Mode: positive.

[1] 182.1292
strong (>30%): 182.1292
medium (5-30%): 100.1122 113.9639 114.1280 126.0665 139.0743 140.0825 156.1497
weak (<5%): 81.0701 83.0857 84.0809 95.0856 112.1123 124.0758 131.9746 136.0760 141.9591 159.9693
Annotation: Ion formula probably C9H16N3O+. This scan alone may not settle the call. tR 2.1 min.

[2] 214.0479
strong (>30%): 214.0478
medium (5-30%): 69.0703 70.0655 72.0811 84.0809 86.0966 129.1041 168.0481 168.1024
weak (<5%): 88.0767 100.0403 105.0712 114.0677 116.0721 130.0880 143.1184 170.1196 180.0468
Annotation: Ion formula probably C10H9NNaO3+. This scan alone may not settle the call. tR 2.1 min.

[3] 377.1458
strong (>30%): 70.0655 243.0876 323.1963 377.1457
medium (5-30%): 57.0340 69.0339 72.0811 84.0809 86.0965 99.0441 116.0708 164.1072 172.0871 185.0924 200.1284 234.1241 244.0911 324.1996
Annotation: [M+H]+ of C17H20N4O6, probably Riboflavin, Cc1cc2nc3c(=O)[nH]c(=O)nc-3n(CC(O)C(O)C(O)CO)c2cc1C. Likely class: Pteridines and derivatives. tR 2.1 min.
Possible structures for C17H20N4O6 [M+H]+ (probability): Riboflavin, Cc1cc2nc3c(=O)[nH]c(=O)nc-3n(CC(O)C(O)C(O)CO)c2cc1C, p=81%; Cc1cc2nc3[nH]c(=O)n(CC(O)C(O)C(O)CO)c(=O)c3nc2cc1C, p=4%; other, p=15%

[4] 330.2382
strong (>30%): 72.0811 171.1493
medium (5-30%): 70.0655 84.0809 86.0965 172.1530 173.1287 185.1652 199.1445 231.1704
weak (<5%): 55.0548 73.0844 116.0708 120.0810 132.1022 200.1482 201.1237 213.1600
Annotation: Likely formula C16H31N3O4 ([M+H]+, ion C16H32N3O4+). tR 2.1 min.
Possible structures for C16H31N3O4 [M+H]+ (probability): Val-Val-Leu, CC(C)CC(NC(=O)C(NC(=O)C(N)C(C)C)C(C)C)C(=O)O, p=29%; Val-Val-Ile, CCC(C)C(NC(=O)C(NC(=O)C(N)C(C)C)C(C)C)C(=O)O, p=18%; other, p=53%

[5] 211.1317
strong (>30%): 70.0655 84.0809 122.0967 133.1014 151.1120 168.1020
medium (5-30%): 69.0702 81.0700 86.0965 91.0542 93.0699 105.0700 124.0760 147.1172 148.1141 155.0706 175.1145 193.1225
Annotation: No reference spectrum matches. No formula scored well. Precursor loses H2O to 193.1225. Low-mass fragments fit 147.1172 C11H15+, 133.1014 C10H13+, 69.0702 C5H9+. tR 2.2 min.

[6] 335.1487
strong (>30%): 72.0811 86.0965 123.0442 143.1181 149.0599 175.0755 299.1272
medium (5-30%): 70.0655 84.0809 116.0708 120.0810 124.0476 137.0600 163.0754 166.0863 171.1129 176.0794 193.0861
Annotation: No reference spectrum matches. No formula scored well. Precursor loses 2 H2O to 299.1272. Low-mass fragments fit 120.0810 C8H10N+, 86.0965 C5H12N+, 72.0811 C4H10N+. Often a marker: 120.0810 (phenylalanine immonium), 86.0965 (leucine or isoleucine immonium); isomers are possible. tR 2.2 min.

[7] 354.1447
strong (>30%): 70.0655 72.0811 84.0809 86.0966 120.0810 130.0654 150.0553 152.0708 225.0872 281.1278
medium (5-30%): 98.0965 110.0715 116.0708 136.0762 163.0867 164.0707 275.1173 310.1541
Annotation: Ion formula probably C19H20N3O4+. tR 2.2 min.
Possible structures for C19H19N3O4 [M+H]+ (probability): Cc1ncc(CO)c(C2NC(C(=O)O)Cc3c2[nH]c2ccccc32)c1O, p=21%; O=C(O)C1=CC(=CC=NC(Cc2c[nH]c3ccccc23)C(=O)O)CCN1, p=12%; Cc1ncc(CO)c(C=NC(Cc2c[nH]c3ccccc23)C(=O)O)c1O, p=3%; other, p=64%

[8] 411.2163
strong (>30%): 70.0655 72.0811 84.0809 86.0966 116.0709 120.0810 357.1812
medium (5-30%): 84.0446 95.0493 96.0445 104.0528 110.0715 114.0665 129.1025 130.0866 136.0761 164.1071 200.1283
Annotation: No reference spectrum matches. No formula scored well. Low-mass fragments fit 86.0966 C5H12N+, 72.0811 C4H10N+, 70.0655 C4H8N+. Often a marker: 86.0966 (leucine or isoleucine immonium), 70.0655 (proline immonium); isomers are possible. tR 2.2 min.

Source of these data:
Species: Mus musculus
Instrument: Q-Exactive
Study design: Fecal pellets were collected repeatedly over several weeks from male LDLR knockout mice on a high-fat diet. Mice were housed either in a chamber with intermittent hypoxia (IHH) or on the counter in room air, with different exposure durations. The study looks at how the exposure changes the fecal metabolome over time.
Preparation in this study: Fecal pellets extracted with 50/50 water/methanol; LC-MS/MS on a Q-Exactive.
Treatment: room air control
Dose: 8 weeks
Latitude and longitude as deposited: 32.84 N, 117.26 W
Time: collection 1
Setting: On counter
Material: feces
Genotype: LDLR knockout
Medium: high-fat diet
Extract: 50/50 water/methanol
Cage: 4
Project: Mouse Fecal Metabolites
